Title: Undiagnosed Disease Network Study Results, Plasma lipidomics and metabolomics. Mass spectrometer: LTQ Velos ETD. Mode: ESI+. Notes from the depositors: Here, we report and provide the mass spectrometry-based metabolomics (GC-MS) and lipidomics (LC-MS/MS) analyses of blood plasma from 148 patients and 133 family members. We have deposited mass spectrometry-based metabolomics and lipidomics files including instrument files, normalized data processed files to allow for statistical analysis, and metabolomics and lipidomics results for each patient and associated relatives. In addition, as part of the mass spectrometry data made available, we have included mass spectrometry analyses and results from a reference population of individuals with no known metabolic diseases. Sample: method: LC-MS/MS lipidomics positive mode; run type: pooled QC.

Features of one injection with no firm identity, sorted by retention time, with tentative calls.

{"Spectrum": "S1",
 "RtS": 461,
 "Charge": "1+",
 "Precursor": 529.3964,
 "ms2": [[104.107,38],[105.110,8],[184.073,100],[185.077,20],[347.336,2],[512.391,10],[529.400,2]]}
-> Fragments with one fitting formula: 104.107 C5H14NO+. Commonly read as 104.107 (choline), though other structures fit. Ranked ion formulas (unconfirmed): C25H58N2O7P+, score 0.42. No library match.

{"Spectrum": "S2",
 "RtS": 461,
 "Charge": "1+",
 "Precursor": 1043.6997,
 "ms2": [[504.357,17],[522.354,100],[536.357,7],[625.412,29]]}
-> Composition C52H105N2O14P2+; not identified further. Another ion of the same compound would help confirm this. Some main peaks are unassigned, so the spectrum may be mixed.

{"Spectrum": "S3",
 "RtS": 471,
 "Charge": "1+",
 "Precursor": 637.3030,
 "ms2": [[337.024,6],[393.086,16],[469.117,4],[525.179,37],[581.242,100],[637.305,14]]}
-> Best ion formula, uncertain: C33H51O8P2+. Another ion of the same compound would help confirm this.
Peak formulas, by exact mass: 637.305 precursor | 581.242 C29H43O8P2+ loss of C4H8 | 525.179 C25H35O8P2+ loss of C8H16 | 393.086 C15H23O8P2+

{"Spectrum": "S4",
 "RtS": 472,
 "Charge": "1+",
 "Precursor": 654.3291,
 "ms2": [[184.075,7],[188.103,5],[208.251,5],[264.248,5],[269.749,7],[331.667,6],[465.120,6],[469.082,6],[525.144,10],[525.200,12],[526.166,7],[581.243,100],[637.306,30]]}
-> C33H54NO8P2+; most likely C33H50O8P2 as [M+NH4]+. No structure assigned. A better scan would help confirm this.
Peak formulas, by exact mass: 637.306 C33H51O8P2+ loss of NH3 | 581.243 C29H43O8P2+ loss of C4H11N | 184.075 C12H10NO+
Chance of each structure for C33H50O8P2 [M+NH4]+: 0.28 CC(C)(C)c1ccc(OP2(=O)OCC3(CO2)COP(=O)(Oc2ccc(C(C)(C)C)cc2C(C)(C)C)OC3)c(C(C)(C)C)c1 | 0.72 something else

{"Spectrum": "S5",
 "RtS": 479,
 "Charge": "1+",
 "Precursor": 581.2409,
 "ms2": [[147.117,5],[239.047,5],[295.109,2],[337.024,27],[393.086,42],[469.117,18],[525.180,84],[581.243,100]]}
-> Neutral losses: C4H8 to 525.180. Fragments with one fitting formula: 147.117 C11H15+. Formula: undetermined. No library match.

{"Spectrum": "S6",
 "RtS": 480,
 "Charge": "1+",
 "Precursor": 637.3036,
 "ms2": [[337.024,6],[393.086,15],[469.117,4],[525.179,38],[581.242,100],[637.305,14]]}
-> Best ion formula, uncertain: C33H51O8P2+. Another ion of the same compound would help confirm this.
Peak formulas, by exact mass: 637.305 precursor | 581.242 C29H43O8P2+ loss of C4H8 | 525.179 C25H35O8P2+ loss of C8H16 | 393.086 C15H23O8P2+

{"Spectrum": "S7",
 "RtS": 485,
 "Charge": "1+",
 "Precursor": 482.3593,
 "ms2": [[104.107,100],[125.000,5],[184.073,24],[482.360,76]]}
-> Likely the lipid LPC O-16:0 (C24H52NO6P, [M+H]+).
Peak formulas, by exact mass: 482.360 precursor | 184.073 C5H15NO4P+ | 125.000 C2H6O4P+ | 104.107 C5H14NO+

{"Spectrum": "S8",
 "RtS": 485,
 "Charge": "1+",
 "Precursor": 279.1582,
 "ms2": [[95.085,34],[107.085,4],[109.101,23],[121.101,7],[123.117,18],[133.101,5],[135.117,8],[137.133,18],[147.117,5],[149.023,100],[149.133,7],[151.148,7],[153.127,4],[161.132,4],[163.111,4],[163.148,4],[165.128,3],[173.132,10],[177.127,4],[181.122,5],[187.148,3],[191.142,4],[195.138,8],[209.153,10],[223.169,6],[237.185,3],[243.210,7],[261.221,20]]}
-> C16H23O4+; most likely C16H22O4 as [M+H]+. No structure assigned. A better scan would help confirm this.
Peak formulas, by exact mass: 223.169 C14H23O2+ loss of C2O2 | 209.153 C13H21O2+ loss of C3H2O2 | 195.138 C12H19O2+ loss of C4H4O2 | 191.142 C13H19O+ loss of C3H4O3 | 181.122 C11H17O2+ loss of C5H6O2 | 173.132 C13H17+ loss of C3H6O4 | 163.148 C12H19+ loss of C4H4O4 | 161.132 C12H17+ loss of C4H6O4 | 151.148 C11H19+ loss of C5H4O4 | 149.133 C11H17+ loss of C5H6O4 | 149.023 C8H5O3+ loss of C8H18O | 147.117 C11H15+ loss of C5H8O4 | 137.133 C10H17+ loss of C6H6O4 | 135.117 C10H15+ loss of C6H8O4 | 133.101 C10H13+ loss of C6H10O4 | 123.117 C9H15+ loss of C7H8O4 | 121.101 C9H13+ loss of C7H10O4 | 109.101 C8H13+ loss of C8H10O4 | 107.085 C8H11+ loss of C8H12O4 | 95.085 C7H11+ loss of C9H12O4
Chance of each structure for C16H22O4 [M+H]+: 0.13 Dibutyl phthalate, CCCCOC(=O)c1ccccc1C(=O)OCCCC | 0.87 something else

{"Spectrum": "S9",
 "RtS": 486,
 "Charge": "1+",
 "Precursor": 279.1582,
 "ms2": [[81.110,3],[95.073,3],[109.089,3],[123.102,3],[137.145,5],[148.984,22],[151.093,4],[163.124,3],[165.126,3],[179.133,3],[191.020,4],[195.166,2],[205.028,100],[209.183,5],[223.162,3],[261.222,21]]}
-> Composition C16H23O4+; not identified further. A better scan would help confirm this. Some main peaks are unassigned, so the spectrum may be mixed.

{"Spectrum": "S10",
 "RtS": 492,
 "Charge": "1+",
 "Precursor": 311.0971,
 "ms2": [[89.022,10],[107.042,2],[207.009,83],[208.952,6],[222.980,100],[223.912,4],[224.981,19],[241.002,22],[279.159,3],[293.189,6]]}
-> Reads as siloxane background ion. A better scan would help confirm this.

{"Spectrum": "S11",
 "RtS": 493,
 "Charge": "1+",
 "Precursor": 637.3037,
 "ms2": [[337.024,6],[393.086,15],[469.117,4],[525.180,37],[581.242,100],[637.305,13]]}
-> Neutral losses: C4H8 to 581.242. Ranked ion formulas (unconfirmed): C29H49O15+, score 0.78. The first would be C29H48O15 as [M+H]+. If C29H49O15+: main product ions: 581.242 C25H41O15+, 525.180 C21H33O15+, 393.086 C11H21O15+, 337.024 C7H13O15+. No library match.

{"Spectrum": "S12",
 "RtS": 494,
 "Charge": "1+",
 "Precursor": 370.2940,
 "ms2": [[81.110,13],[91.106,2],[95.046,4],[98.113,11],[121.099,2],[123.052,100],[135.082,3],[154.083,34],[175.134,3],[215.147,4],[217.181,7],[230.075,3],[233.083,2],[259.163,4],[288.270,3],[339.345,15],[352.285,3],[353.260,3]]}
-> Best ion formula, uncertain: C21H40NO4+. A better scan would help confirm this.

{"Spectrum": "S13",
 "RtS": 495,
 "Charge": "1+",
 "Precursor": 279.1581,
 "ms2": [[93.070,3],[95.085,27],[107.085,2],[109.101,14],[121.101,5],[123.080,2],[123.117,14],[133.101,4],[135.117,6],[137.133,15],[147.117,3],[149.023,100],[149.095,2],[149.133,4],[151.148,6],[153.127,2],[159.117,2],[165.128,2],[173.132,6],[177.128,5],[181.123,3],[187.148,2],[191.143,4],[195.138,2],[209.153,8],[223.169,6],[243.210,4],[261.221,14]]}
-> C16H23O4+; most likely C16H22O4 as [M+H]+. No structure assigned.
Peak formulas, by exact mass: 223.169 C14H23O2+ loss of C2O2 | 209.153 C13H21O2+ loss of C3H2O2 | 191.143 C13H19O+ loss of C3H4O3 | 177.128 C12H17O+ loss of C4H6O3 | 173.132 C13H17+ loss of C3H6O4 | 151.148 C11H19+ loss of C5H4O4 | 149.133 C11H17+ loss of C5H6O4 | 149.023 C8H5O3+ loss of C8H18O | 137.133 C10H17+ loss of C6H6O4 | 135.117 C10H15+ loss of C6H8O4 | 123.117 C9H15+ loss of C7H8O4 | 121.101 C9H13+ loss of C7H10O4 | 109.101 C8H13+ loss of C8H10O4 | 95.085 C7H11+ loss of C9H12O4
Chance of each structure for C16H22O4 [M+H]+: 0.30 Dibutyl phthalate, CCCCOC(=O)c1ccccc1C(=O)OCCCC | 0.10 Diisobutyl phthalate, CC(C)COC(=O)c1ccccc1C(=O)OCC(C)C | 0.04 MEHP, CCCCC(CC)COC(=O)c1ccccc1C(=O)O | 0.56 something else

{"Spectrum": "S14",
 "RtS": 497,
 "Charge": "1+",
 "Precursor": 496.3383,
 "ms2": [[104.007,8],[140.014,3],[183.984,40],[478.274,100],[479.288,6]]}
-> Composition C24H51NO7P+; not identified further. A better scan would help confirm this. Some main peaks are unassigned, so the spectrum may be mixed.

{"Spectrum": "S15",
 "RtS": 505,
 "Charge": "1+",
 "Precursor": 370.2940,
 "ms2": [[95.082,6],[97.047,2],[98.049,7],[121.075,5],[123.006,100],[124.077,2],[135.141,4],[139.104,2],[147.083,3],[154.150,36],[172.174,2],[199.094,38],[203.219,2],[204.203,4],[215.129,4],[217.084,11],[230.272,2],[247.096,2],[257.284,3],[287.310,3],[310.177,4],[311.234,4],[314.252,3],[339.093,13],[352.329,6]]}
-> Best ion formula, uncertain: C21H40NO4+. A better scan would help confirm this. Some main peaks are unassigned, so the spectrum may be mixed.

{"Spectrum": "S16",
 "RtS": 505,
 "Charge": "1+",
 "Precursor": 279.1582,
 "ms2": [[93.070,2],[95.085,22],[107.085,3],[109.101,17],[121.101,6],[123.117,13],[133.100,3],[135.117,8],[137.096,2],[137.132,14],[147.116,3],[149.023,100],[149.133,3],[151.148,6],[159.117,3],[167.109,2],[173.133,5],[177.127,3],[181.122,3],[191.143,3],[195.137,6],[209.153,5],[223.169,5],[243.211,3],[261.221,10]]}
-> C16H23O4+; most likely C16H22O4 as [M+H]+. No structure assigned. Likely class: Benzene and substituted derivatives.
Peak formulas, by exact mass: 223.169 C14H23O2+ loss of C2O2 | 209.153 C13H21O2+ loss of C3H2O2 | 195.137 C12H19O2+ loss of C4H4O2 | 173.133 C13H17+ loss of C3H6O4 | 151.148 C11H19+ loss of C5H4O4 | 149.023 C8H5O3+ loss of C8H18O | 137.132 C10H17+ loss of C6H6O4 | 135.117 C10H15+ loss of C6H8O4 | 123.117 C9H15+ loss of C7H8O4 | 121.101 C9H13+ loss of C7H10O4 | 109.101 C8H13+ loss of C8H10O4 | 95.085 C7H11+ loss of C9H12O4
Chance of each structure for C16H22O4 [M+H]+: 0.30 Dibutyl phthalate, CCCCOC(=O)c1ccccc1C(=O)OCCCC | 0.10 Diisobutyl phthalate, CC(C)COC(=O)c1ccccc1C(=O)OCC(C)C | 0.04 MEHP, CCCCC(CC)COC(=O)c1ccccc1C(=O)O | 0.56 something else

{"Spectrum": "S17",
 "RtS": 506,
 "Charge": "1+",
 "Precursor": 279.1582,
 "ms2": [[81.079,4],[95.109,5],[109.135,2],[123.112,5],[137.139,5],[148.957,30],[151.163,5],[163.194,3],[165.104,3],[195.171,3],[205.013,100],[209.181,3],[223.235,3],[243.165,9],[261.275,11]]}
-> Composition C16H23O4+; not identified further. A better scan would help confirm this. Some main peaks are unassigned, so the spectrum may be mixed.

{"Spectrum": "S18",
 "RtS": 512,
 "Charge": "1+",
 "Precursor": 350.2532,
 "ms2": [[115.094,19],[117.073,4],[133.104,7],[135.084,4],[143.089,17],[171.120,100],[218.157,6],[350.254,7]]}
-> Ranked ion formulas (unconfirmed): C18H40NOS2+, score 0.13. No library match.

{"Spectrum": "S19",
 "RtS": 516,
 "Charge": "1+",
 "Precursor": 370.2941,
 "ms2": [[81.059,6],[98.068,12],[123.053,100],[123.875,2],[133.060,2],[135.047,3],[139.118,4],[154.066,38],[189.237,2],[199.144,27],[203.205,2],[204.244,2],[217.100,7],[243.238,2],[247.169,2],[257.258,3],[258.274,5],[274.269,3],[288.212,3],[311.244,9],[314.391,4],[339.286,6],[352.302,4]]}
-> Best ion formula, uncertain: C21H40NO4+. A better scan would help confirm this.
